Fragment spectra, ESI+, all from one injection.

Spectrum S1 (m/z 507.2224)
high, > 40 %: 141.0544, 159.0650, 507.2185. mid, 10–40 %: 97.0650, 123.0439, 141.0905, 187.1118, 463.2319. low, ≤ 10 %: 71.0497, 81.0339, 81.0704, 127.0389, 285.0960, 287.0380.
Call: Ion C24H36NaO10+, likely [M+Na]+ of C24H36O10; structure open. A better scan would help confirm this. Retention 6.5 min.
Peak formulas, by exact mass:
- 507.2185 = precursor
- 463.2319 = C23H36NaO8+ (loss of CO2)
- 187.1118 = C13H15O+
- 159.0650 = C7H11O4+
- 141.0905 = C8H13O2+
- 141.0544 = C7H9O3+
- 127.0389 = C6H7O3+
- 123.0439 = C7H7O2+
- 97.0650 = C6H9O+
- 81.0704 = C6H9+
- 81.0339 = C5H5O+
- 71.0497 = C4H7O+

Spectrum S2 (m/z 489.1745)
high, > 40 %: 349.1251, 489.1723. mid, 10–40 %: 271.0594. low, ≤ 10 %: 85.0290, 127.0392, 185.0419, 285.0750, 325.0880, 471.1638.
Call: Tentative composition C20H34KO11+. This ion alone may not settle the call. Retention 6.5 min.
Peak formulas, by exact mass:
- 489.1723 = precursor
- 349.1251 = C13H26KO8+ (loss of C7H8O3)
- 325.0880 = C10H22KO9+ (loss of C10H12O2)
- 271.0594 = C10H16KO6+

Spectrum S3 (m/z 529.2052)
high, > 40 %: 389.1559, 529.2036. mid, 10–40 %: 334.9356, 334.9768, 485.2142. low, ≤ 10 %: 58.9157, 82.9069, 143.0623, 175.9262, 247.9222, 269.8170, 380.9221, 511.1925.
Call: Tentative composition C26H34NaO10+. Retention 6.5 min.
Peak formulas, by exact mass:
- 529.2036 = precursor
- 511.1925 = C26H32NaO9+ (loss of H2O)
- 485.2142 = C25H34NaO8+ (loss of CO2)
- 389.1559 = C19H26NaO7+ (loss of C7H8O3)

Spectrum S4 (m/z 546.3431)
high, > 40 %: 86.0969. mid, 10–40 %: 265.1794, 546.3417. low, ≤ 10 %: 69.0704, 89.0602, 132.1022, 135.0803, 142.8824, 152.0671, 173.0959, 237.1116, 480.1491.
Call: Tentative composition C31H48NO7+. Retention 6.8 min.
Peak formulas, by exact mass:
- 546.3417 = precursor
- 265.1794 = C16H25O3+
- 135.0803 = C9H11O+
- 86.0969 = C5H12N+

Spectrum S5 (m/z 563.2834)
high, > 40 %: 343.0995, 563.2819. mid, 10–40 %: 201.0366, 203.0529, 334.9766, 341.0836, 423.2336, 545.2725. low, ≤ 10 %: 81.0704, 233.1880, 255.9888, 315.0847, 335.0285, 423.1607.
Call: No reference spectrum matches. Formula candidates: C32H37F2N4O3+ (86% of fragment height). Mass differences fit H2O to 545.2725. Retention 6.9 min.

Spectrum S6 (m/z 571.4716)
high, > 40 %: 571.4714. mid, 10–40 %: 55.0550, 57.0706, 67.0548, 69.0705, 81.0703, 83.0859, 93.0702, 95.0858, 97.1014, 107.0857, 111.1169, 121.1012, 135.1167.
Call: Tentative composition C37H63O4+. Retention 7.6 min.
Peak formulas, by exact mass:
- 571.4714 = precursor
- 135.1167 = C10H15+
- 121.1012 = C9H13+
- 111.1169 = C8H15+
- 107.0857 = C8H11+
- 97.1014 = C7H13+
- 95.0858 = C7H11+
- 93.0702 = C7H9+
- 83.0859 = C6H11+
- 81.0703 = C6H9+
- 69.0705 = C5H9+
- 67.0548 = C5H7+
- 57.0706 = C4H9+
- 55.0550 = C4H7+

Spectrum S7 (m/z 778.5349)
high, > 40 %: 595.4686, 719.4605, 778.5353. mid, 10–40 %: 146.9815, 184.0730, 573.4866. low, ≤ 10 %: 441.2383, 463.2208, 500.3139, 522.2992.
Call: Tentative composition C42H78NNaO8P+. Retention 8.3 min.
Peak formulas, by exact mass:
- 778.5353 = precursor
- 719.4605 = C39H69NaO8P+ (loss of C3H9N)
- 146.9815 = C2H5NaO4P+

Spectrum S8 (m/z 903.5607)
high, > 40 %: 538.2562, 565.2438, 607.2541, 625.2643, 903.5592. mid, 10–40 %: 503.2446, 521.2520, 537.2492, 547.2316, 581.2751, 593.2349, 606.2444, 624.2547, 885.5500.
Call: [M+H]+ of C55H74N4O7; a weak lead is C=Cc1c(C)c2cc3nc(c4c5nc(cc6[nH]c(cc1[nH]2)c(C)c6CC)C(C)=C5C(=O)OC4(O)C(=O)OC)C(CCC(=O)OCC=C(C)CCCC(C)CCCC(C)CCCC(C)C)C3C or something close to it. Retention 8.4 min.
Peak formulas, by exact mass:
- 903.5592 = precursor
- 885.5500 = C55H73N4O6+ (loss of H2O)
- 625.2643 = C35H37N4O7+
- 624.2547 = C35H36N4O7+•
- 607.2541 = C35H35N4O6+
- 606.2444 = C35H34N4O6+•
- 581.2751 = C34H37N4O5+
- 565.2438 = C33H33N4O5+
- 537.2492 = C32H33N4O4+
Chance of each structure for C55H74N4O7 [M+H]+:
- C=Cc1c(C)c2cc3nc(c4c5nc(cc6[nH]c(cc1[nH]2)c(C)c6CC)C(C)=C5C(=O)OC4(O)C(=O)OC)C(CCC(=O)OCC=C(C)CCCC(C)CCCC(C)CCCC(C)C)C3C 0.61
- not listed 0.39

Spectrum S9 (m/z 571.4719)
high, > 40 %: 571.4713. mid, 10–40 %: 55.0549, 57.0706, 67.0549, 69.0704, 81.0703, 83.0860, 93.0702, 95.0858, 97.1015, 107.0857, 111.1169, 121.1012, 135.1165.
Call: Tentative composition C37H63O4+. Retention 8.5 min.
Peak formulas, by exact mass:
- 571.4713 = precursor
- 135.1165 = C10H15+
- 121.1012 = C9H13+
- 111.1169 = C8H15+
- 107.0857 = C8H11+
- 97.1015 = C7H13+
- 95.0858 = C7H11+
- 93.0702 = C7H9+
- 83.0860 = C6H11+
- 81.0703 = C6H9+
- 69.0704 = C5H9+
- 67.0549 = C5H7+
- 57.0706 = C4H9+
- 55.0549 = C4H7+

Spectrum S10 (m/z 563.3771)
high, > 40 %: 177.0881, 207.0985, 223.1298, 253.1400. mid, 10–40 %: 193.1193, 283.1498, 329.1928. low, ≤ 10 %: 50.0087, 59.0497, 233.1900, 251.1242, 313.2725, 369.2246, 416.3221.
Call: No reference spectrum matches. Formula candidates: C27H56NaO10+ (83% of fragment height). Retention 8.5 min.

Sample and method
Source: Leucanthemum
Acquired on: Orbitrap Fusion
This injection: material: flower; setting: botanical garden, adult live plants
Project: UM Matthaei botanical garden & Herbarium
Keywords: Plant peptides
